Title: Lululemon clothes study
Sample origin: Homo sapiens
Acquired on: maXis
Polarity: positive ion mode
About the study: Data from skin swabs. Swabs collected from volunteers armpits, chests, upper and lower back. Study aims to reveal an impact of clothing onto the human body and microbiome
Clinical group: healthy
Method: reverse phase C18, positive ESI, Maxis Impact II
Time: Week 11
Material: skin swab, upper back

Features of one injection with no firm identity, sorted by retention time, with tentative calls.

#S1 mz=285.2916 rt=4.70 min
msms = [(74.8948, 34), (95.0873, 40, "C7H11+"), (99.0802, 58, "C6H11O+"), (109.0688, 45), (121.1077, 40), (127.0815, 43), (127.1107, 34), (141.1282, 40, "C9H17O+"), (151.1145, 39), (183.1796, 74), (227.1574, 39), (240.1939, 54), (240.2322, 1000, "C15H30NO+"), (241.2354, 122), (249.1468, 45), (265.1797, 46), (266.1794, 57), (285.2908, 792, "precursor")]
Annotation: Ion C17H37N2O+, likely [M+H]+ of C17H36N2O; structure open. A better scan would help confirm this. Confidence 0.75.
Possible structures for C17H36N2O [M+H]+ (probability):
N-[2-(dimethylamino)ethyl]tridecanamide, CCCCCCCCCCCCC(=O)NCCN(C)C, p=0.06
N-[3-(Dimethylamino)propyl]dodecanamide, CCCCCCCCCCCC(=O)NCCCN(C)C, p=0.04
N-[3-(ethylamino)propyl]dodecanamide, CCCCCCCCCCCC(=O)NCCCNCC, p=0.04
something else, p=0.86

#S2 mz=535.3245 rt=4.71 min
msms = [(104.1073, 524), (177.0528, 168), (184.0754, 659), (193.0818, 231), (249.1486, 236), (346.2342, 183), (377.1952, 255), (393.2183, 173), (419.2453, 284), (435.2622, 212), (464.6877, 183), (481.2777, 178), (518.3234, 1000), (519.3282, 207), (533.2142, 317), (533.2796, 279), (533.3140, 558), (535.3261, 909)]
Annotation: By mass alone: 104.1073 C5H14NO+. Often a marker: 104.1073 (choline); isomers are possible. No confident formula. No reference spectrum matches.

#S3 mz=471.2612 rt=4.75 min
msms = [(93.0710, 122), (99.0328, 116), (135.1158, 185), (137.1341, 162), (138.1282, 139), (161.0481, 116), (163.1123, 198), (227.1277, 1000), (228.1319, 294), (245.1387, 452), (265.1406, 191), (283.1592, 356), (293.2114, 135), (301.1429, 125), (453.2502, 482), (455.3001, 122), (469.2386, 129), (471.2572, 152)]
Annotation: Mass differences fit H2O to 453.2502. By mass alone: 137.1341 C10H17+, 93.0710 C7H9+. Tentative formulas, best first: C25H35N4O5+ 0.16. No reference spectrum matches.

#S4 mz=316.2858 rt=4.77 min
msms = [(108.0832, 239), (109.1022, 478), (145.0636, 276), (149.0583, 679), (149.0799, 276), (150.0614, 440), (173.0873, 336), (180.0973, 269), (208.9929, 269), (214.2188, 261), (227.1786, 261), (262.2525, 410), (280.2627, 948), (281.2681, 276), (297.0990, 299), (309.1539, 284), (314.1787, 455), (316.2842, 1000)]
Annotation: Tentative composition C18H38NO3+. Some main peaks are unassigned, so the spectrum may be mixed.

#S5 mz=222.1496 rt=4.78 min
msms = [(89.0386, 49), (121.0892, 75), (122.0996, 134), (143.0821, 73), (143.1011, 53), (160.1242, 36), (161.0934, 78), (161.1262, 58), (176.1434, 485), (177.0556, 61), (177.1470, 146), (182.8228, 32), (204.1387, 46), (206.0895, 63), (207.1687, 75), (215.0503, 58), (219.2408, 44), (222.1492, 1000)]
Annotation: Tentative composition C13H20NO2+.

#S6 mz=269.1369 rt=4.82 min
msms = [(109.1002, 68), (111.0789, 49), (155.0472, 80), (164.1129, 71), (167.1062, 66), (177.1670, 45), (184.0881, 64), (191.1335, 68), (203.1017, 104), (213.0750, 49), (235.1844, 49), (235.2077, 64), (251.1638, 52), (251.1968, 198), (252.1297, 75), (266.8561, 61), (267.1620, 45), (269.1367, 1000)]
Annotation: Ion formula C12H22NaO5+; adduct and structure open. Another ion of the same compound would help confirm this.

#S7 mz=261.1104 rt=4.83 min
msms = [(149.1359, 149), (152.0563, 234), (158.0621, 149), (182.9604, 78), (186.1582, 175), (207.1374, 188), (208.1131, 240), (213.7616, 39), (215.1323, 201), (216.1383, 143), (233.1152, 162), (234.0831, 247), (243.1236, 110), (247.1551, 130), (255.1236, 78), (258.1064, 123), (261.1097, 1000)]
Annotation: Tentative composition C13H18NaO4+. Another ion of the same compound would help confirm this. Some main peaks are unassigned, so the spectrum may be mixed.

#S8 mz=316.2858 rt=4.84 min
msms = [(86.0609, 79, "C4H8NO+"), (123.1138, 77), (133.1060, 51), (149.0607, 58), (183.1000, 51), (214.2174, 64, "C13H28NO+"), (234.2380, 47), (250.2553, 243, "C17H32N+"), (251.2562, 95), (260.2379, 63), (262.2445, 61), (278.2460, 244), (280.2639, 1000, "C18H34NO+"), (281.2664, 210), (298.2753, 433, "C18H36NO2+"), (299.1823, 61), (299.2781, 158), (316.2852, 269, "precursor")]
Annotation: Tentative composition C18H38NO3+. Confidence 0.82.

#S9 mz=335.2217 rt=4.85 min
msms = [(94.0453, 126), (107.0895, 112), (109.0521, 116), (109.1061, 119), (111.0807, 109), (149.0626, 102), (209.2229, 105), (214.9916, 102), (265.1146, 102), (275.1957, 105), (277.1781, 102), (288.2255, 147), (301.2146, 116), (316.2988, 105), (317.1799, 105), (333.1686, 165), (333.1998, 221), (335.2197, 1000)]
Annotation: Tentative composition C20H31O4+. A better scan would help confirm this. Some main peaks are unassigned, so the spectrum may be mixed.

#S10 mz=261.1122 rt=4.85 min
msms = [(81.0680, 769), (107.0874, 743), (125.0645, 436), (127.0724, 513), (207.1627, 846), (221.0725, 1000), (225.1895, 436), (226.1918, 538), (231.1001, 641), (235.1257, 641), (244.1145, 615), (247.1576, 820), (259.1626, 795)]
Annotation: Tentative composition C13H18NaO4+. Another ion of the same compound would help confirm this.

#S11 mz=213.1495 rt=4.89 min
msms = [(87.0802, 125, "C5H11O+"), (109.1015, 306, "C8H13+"), (125.1013, 114), (138.0999, 103), (139.0677, 217), (149.1345, 260, "C11H17+"), (150.1785, 128), (151.1491, 128, "C11H19+"), (155.1413, 117, "C10H19O+"), (167.1434, 278, "C11H19O+"), (170.1549, 125), (177.1639, 114), (193.0654, 132), (193.0986, 125), (195.1380, 1000, "C12H19O2+"), (196.1429, 299), (206.1124, 114), (213.1491, 149, "precursor")]
Annotation: Tentative composition C12H21O3+. Confidence 0.86.

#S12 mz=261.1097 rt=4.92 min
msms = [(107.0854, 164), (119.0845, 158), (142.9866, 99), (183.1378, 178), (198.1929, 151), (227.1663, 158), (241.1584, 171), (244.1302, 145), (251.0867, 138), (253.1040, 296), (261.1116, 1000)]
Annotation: Tentative composition C13H18NaO4+. Another ion of the same compound would help confirm this.

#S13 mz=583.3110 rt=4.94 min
msms = [(121.0991, 56), (163.1194, 51), (195.0992, 83, "C9H16NaO3+"), (199.0595, 58), (211.0913, 79), (259.1537, 54), (304.1326, 53), (325.1586, 64, "C15H26NaO6+"), (351.1895, 53), (395.2011, 110, "C19H32NaO7+"), (396.2019, 69), (410.2232, 75), (423.1809, 83, "C16H32NaO11+"), (430.2152, 63), (437.2150, 63, "C21H34NaO8+"), (581.3262, 238), (581.3829, 75), (583.3100, 1000, "precursor")]
Annotation: Tentative composition C28H48NaO11+. Another ion of the same compound would help confirm this. Confidence 0.88.

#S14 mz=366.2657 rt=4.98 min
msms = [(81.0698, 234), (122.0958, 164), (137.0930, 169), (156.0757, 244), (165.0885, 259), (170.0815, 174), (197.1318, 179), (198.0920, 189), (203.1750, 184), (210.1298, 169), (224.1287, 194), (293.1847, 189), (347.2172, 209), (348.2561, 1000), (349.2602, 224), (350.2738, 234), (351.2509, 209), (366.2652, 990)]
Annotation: Tentative composition C21H36NO4+. A better scan would help confirm this.

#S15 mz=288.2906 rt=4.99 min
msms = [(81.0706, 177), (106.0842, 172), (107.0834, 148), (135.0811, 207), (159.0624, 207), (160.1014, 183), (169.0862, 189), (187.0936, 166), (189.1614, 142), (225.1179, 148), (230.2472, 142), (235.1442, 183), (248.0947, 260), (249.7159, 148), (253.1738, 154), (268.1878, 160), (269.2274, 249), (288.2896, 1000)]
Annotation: Tentative composition C17H38NO2+. A better scan would help confirm this. Some main peaks are unassigned, so the spectrum may be mixed.

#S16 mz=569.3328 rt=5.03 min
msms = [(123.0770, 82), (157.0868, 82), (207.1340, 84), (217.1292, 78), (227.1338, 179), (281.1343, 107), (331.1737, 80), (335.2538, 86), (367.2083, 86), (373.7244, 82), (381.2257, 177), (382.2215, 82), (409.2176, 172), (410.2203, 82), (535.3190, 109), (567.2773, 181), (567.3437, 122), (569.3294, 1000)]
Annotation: Tentative composition C28H50NaO10+. Another ion of the same compound would help confirm this.

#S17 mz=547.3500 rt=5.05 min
msms = [(123.0372, 144), (125.0951, 253, "C8H13O+"), (171.1029, 303, "C9H15O3+"), (189.1106, 326, "C9H17O4+"), (199.1333, 165, "C11H19O3+"), (227.1287, 347, "C12H19O4+"), (245.1364, 315, "C12H21O5+"), (359.2397, 459, "C19H35O6+"), (369.2246, 427, "C20H33O6+"), (371.2495, 165), (387.2372, 1000, "C20H35O7+"), (388.2372, 312), (511.3095, 279), (529.3395, 621, "C28H49O9+"), (530.3386, 188), (531.3490, 135), (545.2861, 150), (547.3519, 494)]
Annotation: Tentative composition C28H51O10+.

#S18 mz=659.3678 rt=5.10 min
msms = [(171.0999, 692, "C9H15O3+"), (173.0963, 778, "C12H13O+"), (227.1284, 786, "C12H19O4+"), (245.1385, 385, "C12H21O5+"), (265.1450, 427, "C15H21O4+"), (283.1544, 649, "C15H23O5+"), (301.0625, 333), (397.2162, 359), (415.2299, 812, "C21H35O8+"), (435.2387, 393, "C24H35O7+"), (453.2489, 496, "C24H37O8+"), (471.2572, 1000, "C24H39O9+"), (475.2617, 350), (605.3268, 701, "C33H49O10+"), (623.3334, 598), (624.3170, 444), (641.3523, 530, "C33H53O12+"), (642.3467, 684)]
Annotation: Tentative composition C33H55O13+. A better scan would help confirm this. Confidence 0.69.

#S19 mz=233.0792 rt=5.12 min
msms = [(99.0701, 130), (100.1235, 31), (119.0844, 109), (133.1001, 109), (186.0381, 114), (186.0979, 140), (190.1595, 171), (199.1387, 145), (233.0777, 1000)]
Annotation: Tentative composition C11H14NaO4+. A better scan would help confirm this.

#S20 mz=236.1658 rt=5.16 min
msms = [(95.0812, 100), (121.0906, 166), (134.0975, 78, "C9H12N+"), (145.0992, 55), (175.1338, 61), (179.0719, 86), (190.1590, 975, "C13H20N+"), (191.1632, 233), (192.1361, 28), (195.1178, 86), (217.1574, 100), (232.1605, 30), (236.1651, 1000, "precursor")]
Annotation: Tentative composition C14H22NO2+. A better scan would help confirm this. Confidence 0.88.

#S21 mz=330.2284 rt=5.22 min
msms = [(84.0434, 110, "C4H6NO+"), (102.0567, 250, "C4H8NO2+"), (103.0600, 61), (109.0972, 54), (110.1057, 54), (130.0498, 885, "C5H8NO3+"), (131.0532, 123), (148.0603, 1000, "C5H10NO4+"), (149.0590, 184, "C9H9O2+"), (149.9830, 56), (150.0294, 69), (150.0684, 99), (166.1674, 57), (183.1734, 207, "C12H23O+"), (284.2213, 116, "C16H30NO3+"), (312.2178, 138, "C17H30NO4+"), (313.2215, 69), (330.2270, 791, "precursor")]
Annotation: Tentative composition C17H32NO5+. Confidence 0.80.

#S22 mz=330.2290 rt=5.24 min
msms = [(81.0716, 118, "C6H9+"), (84.0468, 227), (102.0559, 97, "C4H8NO2+"), (107.0895, 64), (109.0875, 68), (109.1062, 64), (130.0507, 821, "C5H8NO3+"), (131.0556, 76), (148.0600, 1000, "C5H10NO4+"), (149.0632, 217), (163.1089, 101), (183.1757, 68, "C12H23O+"), (268.2701, 87), (295.2255, 115), (297.2359, 62), (311.2213, 87), (312.2162, 66, "C17H30NO4+"), (330.2293, 548, "precursor")]
Annotation: [M+H]+ of C17H31NO5; a weak lead is glutamate dodecanoic acid, CCCCCCCCCCCC(=O)NC(CCC(=O)O)C(=O)O or something close to it. Likely class: Carboxylic acids and derivatives. Confidence 0.69.

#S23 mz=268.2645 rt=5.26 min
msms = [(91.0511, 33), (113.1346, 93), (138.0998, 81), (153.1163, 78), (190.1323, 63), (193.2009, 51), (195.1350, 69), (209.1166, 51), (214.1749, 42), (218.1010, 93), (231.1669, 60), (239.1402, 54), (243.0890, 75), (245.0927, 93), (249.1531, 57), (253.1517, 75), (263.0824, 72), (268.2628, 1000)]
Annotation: Tentative composition C17H34NO+. A better scan would help confirm this.

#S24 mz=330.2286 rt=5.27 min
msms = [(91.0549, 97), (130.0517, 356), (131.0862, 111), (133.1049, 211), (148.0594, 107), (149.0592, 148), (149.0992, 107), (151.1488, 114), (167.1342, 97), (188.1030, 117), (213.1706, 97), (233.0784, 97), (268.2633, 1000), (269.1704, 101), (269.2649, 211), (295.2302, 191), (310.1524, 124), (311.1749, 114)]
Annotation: Ion formula C17H32NO5+; adduct and structure open. A better scan would help confirm this. Some main peaks are unassigned, so the spectrum may be mixed.

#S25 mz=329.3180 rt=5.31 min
msms = [(95.0847, 83, "C7H11+"), (103.9822, 86), (109.0648, 83, "C7H9O+"), (171.1019, 104), (173.1319, 95, "C13H17+"), (175.1502, 101, "C13H19+"), (185.1134, 95), (205.1216, 83), (221.1914, 98), (268.2635, 1000, "C17H34NO+"), (269.2673, 251), (275.2128, 83), (277.2250, 83), (295.0807, 104), (295.2552, 101), (296.2328, 110), (311.2547, 92), (329.3159, 336, "precursor")]
Annotation: Ion C19H41N2O2+, likely [M+H]+ of C19H40N2O2; structure open. A better scan would help confirm this. Confidence 0.82.
Possible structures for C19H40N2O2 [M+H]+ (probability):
N,N-dimethyl-3-(tetradecanoylamino)propan-1-amine oxide, CCCCCCCCCCCCCC(=O)NCCC[N+](C)(C)[O-], p=0.33
6-(2-hydroxyethylamino)-N-undecylhexanamide, CCCCCCCCCCCNC(=O)CCCCCNCCO, p=0.03
something else, p=0.64
